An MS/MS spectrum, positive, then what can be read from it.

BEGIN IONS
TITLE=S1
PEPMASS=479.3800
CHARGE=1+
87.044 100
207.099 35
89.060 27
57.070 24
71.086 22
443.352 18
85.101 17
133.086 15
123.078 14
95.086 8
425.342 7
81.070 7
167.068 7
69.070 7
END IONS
Fragments with one fitting formula: 95.086 C7H11+, 89.060 C4H9O2+, 87.044 C4H7O2+, 85.101 C6H13+, 81.070 C6H9+, 71.086 C5H11+, 69.070 C5H9+, 57.070 C4H9+. Often a marker: 89.060 (polyethylene glycol unit); isomers are possible. It comes off at 309 s.

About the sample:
Species: Homo sapiens
Mass spectrometer: Q Exactive
Method: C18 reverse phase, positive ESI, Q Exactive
Extract: ethanol-water (9:1)
Material: arm skin swab
Time: day 2
